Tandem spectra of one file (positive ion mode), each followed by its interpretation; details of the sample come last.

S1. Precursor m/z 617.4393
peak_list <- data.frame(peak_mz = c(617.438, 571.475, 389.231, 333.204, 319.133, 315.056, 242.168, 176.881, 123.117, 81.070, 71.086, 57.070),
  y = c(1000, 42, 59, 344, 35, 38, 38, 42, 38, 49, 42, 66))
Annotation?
Tentative composition C32H66KO8+. Another ion of the same compound would help confirm this. RT = 9.2 min

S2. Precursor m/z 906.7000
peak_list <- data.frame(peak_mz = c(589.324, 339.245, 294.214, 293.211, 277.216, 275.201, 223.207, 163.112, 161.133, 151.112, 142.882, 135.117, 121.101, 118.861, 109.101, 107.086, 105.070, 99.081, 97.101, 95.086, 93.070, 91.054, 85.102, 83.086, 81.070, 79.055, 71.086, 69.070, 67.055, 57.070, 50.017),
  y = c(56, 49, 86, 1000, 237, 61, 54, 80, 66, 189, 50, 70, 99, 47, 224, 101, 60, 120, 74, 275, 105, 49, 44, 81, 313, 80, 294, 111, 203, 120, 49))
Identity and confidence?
Low-mass fragments fit 163.112 C11H15O+, 161.133 C12H17+, 151.112 C10H15O+, 135.117 C10H15+, 121.101 C9H13+, 109.101 C8H13+, 107.086 C8H11+, 105.070 C8H9+, 99.081 C6H11O+, 97.101 C7H13+, 95.086 C7H11+, 93.070 C7H9+, 83.086 C6H11+, 81.070 C6H9+, 79.055 C6H7+, 71.086 C5H11+, 69.070 C5H9+, 67.055 C5H7+, 57.070 C4H9+. Formula: undetermined. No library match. RT = 10.0 min

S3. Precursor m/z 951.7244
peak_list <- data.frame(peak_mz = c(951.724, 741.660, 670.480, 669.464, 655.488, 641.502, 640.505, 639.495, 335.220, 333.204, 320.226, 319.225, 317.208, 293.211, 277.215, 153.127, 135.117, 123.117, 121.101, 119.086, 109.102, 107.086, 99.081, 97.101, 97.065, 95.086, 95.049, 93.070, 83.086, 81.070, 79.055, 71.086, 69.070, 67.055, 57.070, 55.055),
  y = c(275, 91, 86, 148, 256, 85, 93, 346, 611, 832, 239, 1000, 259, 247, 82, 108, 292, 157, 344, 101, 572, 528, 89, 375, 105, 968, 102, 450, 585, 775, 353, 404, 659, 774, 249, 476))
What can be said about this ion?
Low-mass fragments fit 153.127 C10H17O+, 135.117 C10H15+, 123.117 C9H15+, 121.101 C9H13+, 119.086 C9H11+, 109.102 C8H13+, 107.086 C8H11+, 99.081 C6H11O+, 97.101 C7H13+, 97.065 C6H9O+, 95.086 C7H11+, 95.049 C6H7O+, 93.070 C7H9+, 83.086 C6H11+, 81.070 C6H9+, 79.055 C6H7+, 71.086 C5H11+, 69.070 C5H9+, 67.055 C5H7+, 57.070 C4H9+, 55.055 C4H7+. Formula: undetermined. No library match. RT = 11.6 min

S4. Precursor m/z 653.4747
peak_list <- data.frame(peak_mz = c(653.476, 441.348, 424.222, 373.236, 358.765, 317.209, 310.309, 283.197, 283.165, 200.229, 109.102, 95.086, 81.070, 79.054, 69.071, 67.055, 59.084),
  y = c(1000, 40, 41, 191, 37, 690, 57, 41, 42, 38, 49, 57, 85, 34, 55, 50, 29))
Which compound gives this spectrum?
Likely formula C39H66O6 ([M+Na]+, ion C39H66NaO6+). RT = 9.6 min.
Assigned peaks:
- m/z 653.476 precursor
- m/z 373.236 C21H34NaO4+
- m/z 317.209 C18H30NaO3+
- m/z 109.102 C8H13+
- m/z 95.086 C7H11+
- m/z 81.070 C6H9+
- m/z 79.054 C6H7+
- m/z 69.071 C5H9+
- m/z 67.055 C5H7+

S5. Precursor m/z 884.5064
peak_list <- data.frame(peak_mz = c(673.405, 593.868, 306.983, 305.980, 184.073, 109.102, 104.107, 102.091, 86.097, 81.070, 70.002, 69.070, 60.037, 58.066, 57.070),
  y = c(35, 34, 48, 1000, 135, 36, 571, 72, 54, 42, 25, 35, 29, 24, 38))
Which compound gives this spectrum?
Low-mass fragments fit 104.107 C5H14NO+, 102.091 C5H12NO+, 86.097 C5H12N+. Formula: undetermined. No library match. RT = 9.0 min

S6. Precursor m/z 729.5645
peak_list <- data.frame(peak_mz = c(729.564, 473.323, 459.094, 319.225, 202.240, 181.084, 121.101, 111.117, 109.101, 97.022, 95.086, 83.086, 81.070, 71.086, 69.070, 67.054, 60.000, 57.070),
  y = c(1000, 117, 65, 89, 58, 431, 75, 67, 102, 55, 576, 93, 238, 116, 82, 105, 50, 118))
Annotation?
Low-mass fragments fit 121.101 C9H13+, 111.117 C8H15+, 109.101 C8H13+, 95.086 C7H11+, 83.086 C6H11+, 81.070 C6H9+, 71.086 C5H11+, 69.070 C5H9+, 67.054 C5H7+, 57.070 C4H9+. Formula candidates: C43H78NaO7+, score 0.15. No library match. RT = 11.3 min

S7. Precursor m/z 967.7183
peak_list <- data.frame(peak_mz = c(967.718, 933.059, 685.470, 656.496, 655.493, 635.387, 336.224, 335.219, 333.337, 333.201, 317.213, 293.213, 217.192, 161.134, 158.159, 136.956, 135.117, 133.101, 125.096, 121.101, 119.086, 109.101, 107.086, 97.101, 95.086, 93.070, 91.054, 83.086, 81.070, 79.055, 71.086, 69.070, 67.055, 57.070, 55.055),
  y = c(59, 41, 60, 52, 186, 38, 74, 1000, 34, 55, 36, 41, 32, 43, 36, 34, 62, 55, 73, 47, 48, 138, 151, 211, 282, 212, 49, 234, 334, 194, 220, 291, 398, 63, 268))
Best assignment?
Low-mass fragments fit 135.117 C10H15+, 133.101 C10H13+, 125.096 C8H13O+, 109.101 C8H13+, 107.086 C8H11+, 97.101 C7H13+, 95.086 C7H11+, 93.070 C7H9+, 83.086 C6H11+, 81.070 C6H9+, 79.055 C6H7+, 71.086 C5H11+, 69.070 C5H9+, 67.055 C5H7+, 57.070 C4H9+, 55.055 C4H7+. Formula: undetermined. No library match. RT = 10.4 min

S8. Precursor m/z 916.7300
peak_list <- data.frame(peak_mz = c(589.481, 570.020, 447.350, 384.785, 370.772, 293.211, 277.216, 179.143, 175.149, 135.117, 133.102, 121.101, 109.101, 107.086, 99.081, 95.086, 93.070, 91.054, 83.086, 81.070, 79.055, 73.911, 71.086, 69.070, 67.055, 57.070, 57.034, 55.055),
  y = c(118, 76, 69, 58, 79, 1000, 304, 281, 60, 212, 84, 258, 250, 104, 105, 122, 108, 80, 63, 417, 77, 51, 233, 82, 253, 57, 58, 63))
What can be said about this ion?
Low-mass fragments fit 135.117 C10H15+, 133.102 C10H13+, 121.101 C9H13+, 109.101 C8H13+, 107.086 C8H11+, 99.081 C6H11O+, 95.086 C7H11+, 93.070 C7H9+, 91.054 C7H7+, 83.086 C6H11+, 81.070 C6H9+, 79.055 C6H7+, 71.086 C5H11+, 69.070 C5H9+, 67.055 C5H7+, 57.070 C4H9+, 57.034 C3H5O+, 55.055 C4H7+. Formula: undetermined. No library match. RT = 11.1 min

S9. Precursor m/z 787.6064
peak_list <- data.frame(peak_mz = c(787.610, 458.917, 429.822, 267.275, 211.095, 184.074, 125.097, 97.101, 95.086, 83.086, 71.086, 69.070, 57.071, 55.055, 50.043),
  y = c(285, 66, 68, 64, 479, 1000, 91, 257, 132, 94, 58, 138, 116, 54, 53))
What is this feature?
Low-mass fragments fit 125.097 C8H13O+, 97.101 C7H13+, 95.086 C7H11+, 83.086 C6H11+, 69.070 C5H9+, 55.055 C4H7+. Formula: undetermined. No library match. RT = 11.6 min

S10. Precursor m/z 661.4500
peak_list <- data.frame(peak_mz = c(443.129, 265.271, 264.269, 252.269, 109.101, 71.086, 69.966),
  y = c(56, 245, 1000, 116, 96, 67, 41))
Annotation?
Low-mass fragments fit 109.101 C8H13+, 71.086 C5H11+. Formula: undetermined. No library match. RT = 9.5 min

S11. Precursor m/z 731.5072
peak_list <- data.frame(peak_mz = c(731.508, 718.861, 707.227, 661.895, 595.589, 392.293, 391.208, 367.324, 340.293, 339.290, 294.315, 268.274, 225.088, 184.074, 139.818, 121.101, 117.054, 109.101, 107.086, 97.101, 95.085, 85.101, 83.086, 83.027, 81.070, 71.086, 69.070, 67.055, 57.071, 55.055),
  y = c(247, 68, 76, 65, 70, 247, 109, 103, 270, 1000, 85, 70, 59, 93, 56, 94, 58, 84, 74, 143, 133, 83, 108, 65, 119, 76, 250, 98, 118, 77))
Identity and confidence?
Low-mass fragments fit 121.101 C9H13+, 109.101 C8H13+, 107.086 C8H11+, 97.101 C7H13+, 95.085 C7H11+, 85.101 C6H13+, 83.086 C6H11+, 81.070 C6H9+, 71.086 C5H11+, 69.070 C5H9+, 67.055 C5H7+, 57.071 C4H9+, 55.055 C4H7+. Formula: undetermined. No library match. RT = 9.1 min

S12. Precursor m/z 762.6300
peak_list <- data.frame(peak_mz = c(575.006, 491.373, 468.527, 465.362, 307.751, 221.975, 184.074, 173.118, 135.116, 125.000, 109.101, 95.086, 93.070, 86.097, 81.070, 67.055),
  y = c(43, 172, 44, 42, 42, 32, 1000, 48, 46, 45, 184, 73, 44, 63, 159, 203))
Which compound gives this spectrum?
Low-mass fragments fit 109.101 C8H13+, 95.086 C7H11+, 86.097 C5H12N+, 81.070 C6H9+, 67.055 C5H7+. Formula: undetermined. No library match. RT = 10.9 min

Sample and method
Source: Mus musculus
Acquired on: Q Exactive
Preparation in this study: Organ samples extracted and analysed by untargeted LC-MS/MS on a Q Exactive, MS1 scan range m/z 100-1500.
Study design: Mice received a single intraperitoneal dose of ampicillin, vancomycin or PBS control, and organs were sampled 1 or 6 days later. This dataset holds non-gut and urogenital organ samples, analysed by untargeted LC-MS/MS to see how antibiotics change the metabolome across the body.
Sample metadata: material: thymus; sex: female
Study: ABX 3D Mouse Plates 22-28
